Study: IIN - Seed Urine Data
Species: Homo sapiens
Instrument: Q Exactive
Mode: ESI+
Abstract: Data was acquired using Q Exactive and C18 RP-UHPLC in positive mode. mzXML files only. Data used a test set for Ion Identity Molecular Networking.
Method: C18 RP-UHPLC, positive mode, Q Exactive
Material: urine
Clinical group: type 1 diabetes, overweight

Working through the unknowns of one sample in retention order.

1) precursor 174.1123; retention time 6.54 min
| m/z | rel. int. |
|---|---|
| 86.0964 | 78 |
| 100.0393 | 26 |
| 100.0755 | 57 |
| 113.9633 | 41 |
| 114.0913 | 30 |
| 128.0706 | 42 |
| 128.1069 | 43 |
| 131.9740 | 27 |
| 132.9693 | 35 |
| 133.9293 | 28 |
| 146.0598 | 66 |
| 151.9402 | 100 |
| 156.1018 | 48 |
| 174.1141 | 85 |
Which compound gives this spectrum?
Precursor loses H2O to 156.1018, CH2O2 to 128.1069, C2H6O to 128.0706, C2H4O2 to 114.0913. Fragments with one fitting formula: 156.1018 C8H14NO2+, 128.1069 C7H14NO+, 128.0706 C6H10NO2+, 114.0913 C6H12NO+, 100.0393 C4H6NO2+, 86.0964 C5H12N+. No confident formula. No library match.

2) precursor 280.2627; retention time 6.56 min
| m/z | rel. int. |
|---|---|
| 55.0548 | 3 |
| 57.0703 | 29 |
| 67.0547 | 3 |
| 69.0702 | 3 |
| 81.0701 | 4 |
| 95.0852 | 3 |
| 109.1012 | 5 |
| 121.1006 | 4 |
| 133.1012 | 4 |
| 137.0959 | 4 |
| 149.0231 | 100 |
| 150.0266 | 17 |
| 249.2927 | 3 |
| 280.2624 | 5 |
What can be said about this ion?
Composition C18H34NO+; not identified further. Another ion of the same compound would help confirm this. Some main peaks are unassigned, so the spectrum may be mixed.

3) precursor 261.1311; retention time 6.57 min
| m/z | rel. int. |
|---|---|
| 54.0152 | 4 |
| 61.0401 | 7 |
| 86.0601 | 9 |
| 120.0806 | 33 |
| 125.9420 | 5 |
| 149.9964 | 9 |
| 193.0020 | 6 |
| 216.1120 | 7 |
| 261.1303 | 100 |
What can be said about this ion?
Fragments with one fitting formula: 120.0806 C8H10N+, 86.0601 C4H8NO+. No confident formula. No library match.

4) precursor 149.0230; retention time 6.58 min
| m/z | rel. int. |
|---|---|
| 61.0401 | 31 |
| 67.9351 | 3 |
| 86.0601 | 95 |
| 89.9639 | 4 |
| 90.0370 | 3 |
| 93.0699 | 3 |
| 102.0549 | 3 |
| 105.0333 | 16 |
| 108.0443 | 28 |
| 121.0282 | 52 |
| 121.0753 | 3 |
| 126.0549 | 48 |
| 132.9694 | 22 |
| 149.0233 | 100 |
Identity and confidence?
Composition C8H5O3+; not identified further. This scan alone may not settle the call.

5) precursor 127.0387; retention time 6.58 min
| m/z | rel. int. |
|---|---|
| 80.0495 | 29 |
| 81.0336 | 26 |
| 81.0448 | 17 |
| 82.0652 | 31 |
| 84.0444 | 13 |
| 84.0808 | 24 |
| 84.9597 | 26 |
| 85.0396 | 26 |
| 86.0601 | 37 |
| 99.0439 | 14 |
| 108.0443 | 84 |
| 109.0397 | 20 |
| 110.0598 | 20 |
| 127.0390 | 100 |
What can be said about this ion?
Precursor loses CO to 99.0439, CH2O2 to 81.0336. Fragments with one fitting formula: 99.0439 C5H7O2+, 85.0396 C3H5N2O+, 81.0448 C4H5N2+, 81.0336 C5H5O+. No confident formula. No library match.

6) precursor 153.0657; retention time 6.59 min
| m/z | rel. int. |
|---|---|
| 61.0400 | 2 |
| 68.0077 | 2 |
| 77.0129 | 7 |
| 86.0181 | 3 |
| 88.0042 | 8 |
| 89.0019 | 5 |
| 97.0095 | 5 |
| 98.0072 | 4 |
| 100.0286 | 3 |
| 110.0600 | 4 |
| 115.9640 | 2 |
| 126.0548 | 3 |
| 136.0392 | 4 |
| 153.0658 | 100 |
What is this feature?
Composition C7H9N2O2+; not identified further.

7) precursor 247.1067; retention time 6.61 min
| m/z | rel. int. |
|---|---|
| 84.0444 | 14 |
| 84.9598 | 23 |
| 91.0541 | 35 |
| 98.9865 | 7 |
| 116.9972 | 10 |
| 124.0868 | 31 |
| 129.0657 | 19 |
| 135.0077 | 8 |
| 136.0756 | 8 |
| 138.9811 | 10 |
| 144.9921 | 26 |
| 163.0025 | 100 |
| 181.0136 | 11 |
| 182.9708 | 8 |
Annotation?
Composition C13H15N2O3+; not identified further. Some main peaks are unassigned, so the spectrum may be mixed.

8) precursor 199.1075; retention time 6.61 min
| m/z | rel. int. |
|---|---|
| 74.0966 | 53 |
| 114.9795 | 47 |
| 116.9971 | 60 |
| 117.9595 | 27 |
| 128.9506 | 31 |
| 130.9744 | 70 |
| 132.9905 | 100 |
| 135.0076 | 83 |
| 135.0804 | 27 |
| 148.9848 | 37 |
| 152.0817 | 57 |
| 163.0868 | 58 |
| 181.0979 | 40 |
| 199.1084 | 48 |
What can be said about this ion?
Composition C9H15N2O3+; not identified further. Another ion of the same compound would help confirm this. Some main peaks are unassigned, so the spectrum may be mixed.
